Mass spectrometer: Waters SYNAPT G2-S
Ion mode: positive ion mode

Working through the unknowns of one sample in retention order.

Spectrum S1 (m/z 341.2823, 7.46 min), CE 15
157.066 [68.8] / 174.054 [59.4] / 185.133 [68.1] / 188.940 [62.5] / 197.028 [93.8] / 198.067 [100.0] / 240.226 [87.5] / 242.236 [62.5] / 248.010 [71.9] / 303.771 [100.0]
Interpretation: Best ion formula, uncertain: C24H37O+. May be an in-source fragment. Some main peaks are unassigned, so the spectrum may be mixed.

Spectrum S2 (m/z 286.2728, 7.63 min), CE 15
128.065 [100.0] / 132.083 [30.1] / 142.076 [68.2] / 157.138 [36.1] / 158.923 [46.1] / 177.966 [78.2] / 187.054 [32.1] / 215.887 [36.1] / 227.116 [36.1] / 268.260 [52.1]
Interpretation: Best ion formula, uncertain: C17H36NO2+. This scan alone may not settle the call. Some main peaks are unassigned, so the spectrum may be mixed.

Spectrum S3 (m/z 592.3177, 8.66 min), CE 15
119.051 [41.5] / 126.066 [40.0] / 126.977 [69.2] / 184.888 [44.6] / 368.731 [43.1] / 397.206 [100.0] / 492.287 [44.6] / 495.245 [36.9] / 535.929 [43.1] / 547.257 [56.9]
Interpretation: Neutral losses: C2H7N to 547.257. The spectrum may be mixed.

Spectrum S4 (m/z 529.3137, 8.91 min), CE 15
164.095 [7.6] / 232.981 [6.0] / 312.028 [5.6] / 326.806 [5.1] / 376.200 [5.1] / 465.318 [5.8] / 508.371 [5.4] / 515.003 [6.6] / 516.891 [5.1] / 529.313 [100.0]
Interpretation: Best ion formula, uncertain: C29H46NaO7+. This ion alone may not settle the call.

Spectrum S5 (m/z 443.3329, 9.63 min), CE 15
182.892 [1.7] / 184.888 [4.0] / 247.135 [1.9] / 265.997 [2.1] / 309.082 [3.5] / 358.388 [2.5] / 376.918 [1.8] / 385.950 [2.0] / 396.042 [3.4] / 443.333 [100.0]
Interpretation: No confident match or formula.

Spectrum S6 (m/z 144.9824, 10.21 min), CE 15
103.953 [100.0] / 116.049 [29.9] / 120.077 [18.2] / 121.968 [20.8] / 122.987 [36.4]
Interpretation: Best ion formula, uncertain: C5H2N2NaS+. Some main peaks are unassigned, so the spectrum may be mixed. The spectrum may be mixed.

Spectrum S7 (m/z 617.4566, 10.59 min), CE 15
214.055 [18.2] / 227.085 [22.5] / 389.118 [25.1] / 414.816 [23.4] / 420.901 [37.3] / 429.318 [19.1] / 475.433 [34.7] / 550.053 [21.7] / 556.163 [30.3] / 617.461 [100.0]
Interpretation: Best ion formula, uncertain: C32H66NaO9+. This ion alone may not settle the call. Some main peaks are unassigned, so the spectrum may be mixed.

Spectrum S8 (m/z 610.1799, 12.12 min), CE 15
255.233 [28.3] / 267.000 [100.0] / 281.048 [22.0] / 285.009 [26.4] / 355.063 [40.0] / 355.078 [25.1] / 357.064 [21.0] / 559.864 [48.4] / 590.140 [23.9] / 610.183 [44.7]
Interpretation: Likely siloxane background ion. This scan alone may not settle the call. The spectrum may be mixed.

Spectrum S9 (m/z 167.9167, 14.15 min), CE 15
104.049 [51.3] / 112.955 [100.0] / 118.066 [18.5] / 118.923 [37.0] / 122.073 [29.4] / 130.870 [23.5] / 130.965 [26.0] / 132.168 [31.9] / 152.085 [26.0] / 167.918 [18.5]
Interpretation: No annotation.
